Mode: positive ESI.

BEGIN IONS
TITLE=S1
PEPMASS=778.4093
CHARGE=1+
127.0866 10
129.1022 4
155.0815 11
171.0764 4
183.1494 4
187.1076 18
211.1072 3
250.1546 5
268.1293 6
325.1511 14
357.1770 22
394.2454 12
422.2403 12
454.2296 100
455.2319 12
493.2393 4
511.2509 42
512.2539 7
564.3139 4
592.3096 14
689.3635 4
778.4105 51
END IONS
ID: Ion formula probably C35H56N9O11+. Estimated probability 0.71. RT = 2.3 min.
Possible structures for C35H55N9O11 [M+H]+ (probability): 0.11 CC(C)CC(NC(=O)C1CCCN1C(=O)CN)C(=O)NCC(=O)N1CCCC1C(=O)N1CC(O)CC1C(=O)NCC(=O)N1CCCC1C(=O)NC(C)C(=O)O (in silico); 0.89 something else
Annotated peaks: 127.0866 C6H11N2O+; 155.0815 C7H11N2O2+; 183.1494 C10H19N2O+; 187.1076 C8H15N2O3+; 250.1546 C13H20N3O2+; 268.1293 C12H18N3O4+; 511.2509 C22H35N6O8+; 592.3096 C27H42N7O8+; 778.4105 precursor

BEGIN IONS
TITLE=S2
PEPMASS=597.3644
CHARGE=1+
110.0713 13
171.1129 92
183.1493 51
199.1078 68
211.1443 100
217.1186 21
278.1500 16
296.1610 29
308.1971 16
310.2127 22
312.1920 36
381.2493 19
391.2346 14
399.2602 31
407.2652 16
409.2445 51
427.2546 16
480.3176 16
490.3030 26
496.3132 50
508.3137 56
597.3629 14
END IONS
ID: Small ions: 171.1129 C8H15N2O2+, 110.0713 C5H8N3+. RT = 2.5 min

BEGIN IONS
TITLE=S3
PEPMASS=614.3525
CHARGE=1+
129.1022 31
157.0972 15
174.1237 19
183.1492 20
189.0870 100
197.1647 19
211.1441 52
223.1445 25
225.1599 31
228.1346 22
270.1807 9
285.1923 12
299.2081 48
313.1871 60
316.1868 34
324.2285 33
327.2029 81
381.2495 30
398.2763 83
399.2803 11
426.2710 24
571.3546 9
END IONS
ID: C27H48N7O9+; most likely C27H47N7O9 as [M+H]+. No structure assigned. Estimated probability 0.86. RT = 2.5 min.
Annotated peaks: 129.1022 C6H13N2O+; 157.0972 C7H13N2O2+; 174.1237 C7H16N3O2+; 183.1492 C10H19N2O+; 189.0870 C7H13N2O4+; 197.1647 C11H21N2O+; 211.1441 C11H19N2O2+; 223.1445 C12H19N2O2+; 225.1599 C12H21N2O2+; 228.1346 C10H18N3O3+; 270.1807 C13H24N3O3+; 285.1923 C13H25N4O3+; 299.2081 C14H27N4O3+; 316.1868 C14H26N3O5+; 324.2285 C17H30N3O3+

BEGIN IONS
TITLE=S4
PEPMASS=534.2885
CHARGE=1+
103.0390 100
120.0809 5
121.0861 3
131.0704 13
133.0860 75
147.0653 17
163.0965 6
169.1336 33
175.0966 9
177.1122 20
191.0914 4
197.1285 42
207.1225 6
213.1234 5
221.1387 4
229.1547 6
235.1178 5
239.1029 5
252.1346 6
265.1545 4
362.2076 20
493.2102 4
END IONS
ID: Small ions: 169.1336 C9H17N2O+, 147.0653 C6H11O4+, 133.0860 C6H13O3+, 131.0704 C6H11O3+, 120.0809 C8H10N+, 103.0390 C4H7O3+. Often a marker: 133.0860 (polyethylene glycol unit); isomers are possible. RT = 2.8 min

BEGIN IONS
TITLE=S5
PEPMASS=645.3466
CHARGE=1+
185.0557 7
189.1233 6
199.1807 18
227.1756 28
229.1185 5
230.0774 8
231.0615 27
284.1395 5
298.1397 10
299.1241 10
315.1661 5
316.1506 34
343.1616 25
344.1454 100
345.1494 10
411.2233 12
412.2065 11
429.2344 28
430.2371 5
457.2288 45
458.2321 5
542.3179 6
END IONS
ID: Unknown. RT = 3.2 min

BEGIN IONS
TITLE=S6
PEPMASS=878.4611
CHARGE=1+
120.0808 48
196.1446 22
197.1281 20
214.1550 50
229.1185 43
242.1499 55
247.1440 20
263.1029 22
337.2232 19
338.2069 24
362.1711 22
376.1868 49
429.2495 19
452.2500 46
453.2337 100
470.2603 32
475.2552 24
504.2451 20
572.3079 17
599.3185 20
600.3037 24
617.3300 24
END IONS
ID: Small ions: 120.0808 C8H10N+. Often a marker: 120.0808 (phenylalanine immonium); isomers are possible. RT = 3.6 min

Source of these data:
Organism: Pseudomonas sp. GM80
Mass spectrometer: Q Exactive
Study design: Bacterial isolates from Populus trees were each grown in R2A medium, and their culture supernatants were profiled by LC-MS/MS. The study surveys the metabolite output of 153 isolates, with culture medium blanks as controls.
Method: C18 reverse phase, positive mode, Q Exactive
Extract: methanol-water (1:1)
Strain: Pseudomonas sp. GM80
Medium: R2A
Material: culture supernatant
Data set: Populus trees 153 microbial isolates
Tags: Populus tree, Plant-microbiome
